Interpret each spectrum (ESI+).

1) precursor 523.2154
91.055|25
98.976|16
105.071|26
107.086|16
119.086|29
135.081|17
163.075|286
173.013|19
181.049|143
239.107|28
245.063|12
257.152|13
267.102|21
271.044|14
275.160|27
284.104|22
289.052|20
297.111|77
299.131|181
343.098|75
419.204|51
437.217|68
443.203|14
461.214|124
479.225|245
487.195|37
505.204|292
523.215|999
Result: Losses from the precursor: 2 H2O to 487.195, CO2 to 479.225. C24H36NaO11+; most likely C24H36O11 as [M+Na]+. No structure assigned. It comes off at 3.7 min.

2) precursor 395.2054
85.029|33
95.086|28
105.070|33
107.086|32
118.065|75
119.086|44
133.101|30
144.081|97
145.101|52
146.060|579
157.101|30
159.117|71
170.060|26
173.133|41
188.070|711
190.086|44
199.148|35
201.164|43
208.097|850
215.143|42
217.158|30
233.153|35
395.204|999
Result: Low-mass fragments fit 159.117 C12H15+, 144.081 C10H10N+, 118.065 C8H8N+. Formula: undetermined. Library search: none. It comes off at 3.5 min.

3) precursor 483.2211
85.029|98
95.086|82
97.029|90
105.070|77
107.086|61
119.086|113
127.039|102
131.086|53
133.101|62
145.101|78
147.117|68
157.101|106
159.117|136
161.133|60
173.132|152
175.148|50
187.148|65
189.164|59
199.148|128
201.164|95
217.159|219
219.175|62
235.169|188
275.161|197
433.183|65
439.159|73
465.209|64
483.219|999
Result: Losses from the precursor: C12H20O10 to 159.117. Low-mass fragments fit 173.132 C13H17+, 159.117 C12H15+, 119.086 C9H11+. Ranked ion formulas (unconfirmed): C22H36NaO10+, score 0.16. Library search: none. It comes off at 3.5 min.

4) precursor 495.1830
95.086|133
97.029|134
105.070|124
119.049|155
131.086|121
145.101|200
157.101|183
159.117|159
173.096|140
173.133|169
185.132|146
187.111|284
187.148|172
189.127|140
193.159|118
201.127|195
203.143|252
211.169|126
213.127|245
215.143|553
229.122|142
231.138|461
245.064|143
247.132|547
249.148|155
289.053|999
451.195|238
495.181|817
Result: Losses from the precursor: CO2 to 451.195. Low-mass fragments fit 173.133 C13H17+, 157.101 C12H13+, 145.101 C11H13+. Formula: undetermined. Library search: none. It comes off at 3.6 min.

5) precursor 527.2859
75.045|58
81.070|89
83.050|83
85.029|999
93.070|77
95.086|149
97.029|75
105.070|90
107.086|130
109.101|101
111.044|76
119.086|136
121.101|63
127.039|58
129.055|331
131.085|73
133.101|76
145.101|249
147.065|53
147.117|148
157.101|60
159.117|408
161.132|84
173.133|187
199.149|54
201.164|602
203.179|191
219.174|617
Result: Low-mass fragments fit 159.117 C12H15+, 129.055 C6H9O3+, 85.029 C4H5O2+. Ranked ion formulas (unconfirmed): C27H43O10+, score 0.24; C28H39N4O6+, score 0.13. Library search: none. It comes off at 3.6 min.

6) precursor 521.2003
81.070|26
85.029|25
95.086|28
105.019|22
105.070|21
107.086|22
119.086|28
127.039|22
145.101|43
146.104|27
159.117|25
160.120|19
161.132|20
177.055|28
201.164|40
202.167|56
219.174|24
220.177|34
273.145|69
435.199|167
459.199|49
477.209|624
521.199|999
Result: Ion formula probably C24H34NaO11+. This scan alone may not settle the call. It comes off at 3.6 min.

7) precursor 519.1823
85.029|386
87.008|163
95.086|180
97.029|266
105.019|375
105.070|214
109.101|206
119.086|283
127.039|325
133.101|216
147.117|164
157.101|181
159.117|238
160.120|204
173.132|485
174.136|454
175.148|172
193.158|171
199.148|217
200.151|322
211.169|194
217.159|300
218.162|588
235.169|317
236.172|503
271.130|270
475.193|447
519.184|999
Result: Losses from the precursor: CO2 to 475.193. C24H32NaO11+; most likely C24H32O11 as [M+Na]+. No structure assigned. This scan alone may not settle the call. It comes off at 3.5 min.

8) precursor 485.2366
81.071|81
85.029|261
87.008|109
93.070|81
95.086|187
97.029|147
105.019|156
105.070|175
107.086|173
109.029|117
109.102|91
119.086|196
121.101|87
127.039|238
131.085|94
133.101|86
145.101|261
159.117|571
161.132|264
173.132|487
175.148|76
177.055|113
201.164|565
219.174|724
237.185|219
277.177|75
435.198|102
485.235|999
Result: Losses from the precursor: C12H20O10 to 161.132. Ranked ion formulas (unconfirmed): C24H37O10+, score 0.80. The first would be C24H36O10 as [M+H]+. Under C24H37O10+: assigned ions: 219.174 C15H23O+, 201.164 C15H21+, 173.132 C13H17+, 161.132 C12H17+, 159.117 C12H15+, 85.029 C4H5O2+. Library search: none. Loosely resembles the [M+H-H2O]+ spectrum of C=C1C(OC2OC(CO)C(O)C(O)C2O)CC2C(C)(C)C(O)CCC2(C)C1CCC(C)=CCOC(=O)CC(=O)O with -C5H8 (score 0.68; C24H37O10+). It comes off at 3.6 min.

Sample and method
Species: Stachytarpheta cayennensis
Mass spectrometer: Q Exactive
Run details: material: plant; method: C18 reverse phase, positive mode, Q Exactive; extract: methanol-water (4:1); latitude and longitude as deposited: 21.62 N, 158.02 W
Dataset: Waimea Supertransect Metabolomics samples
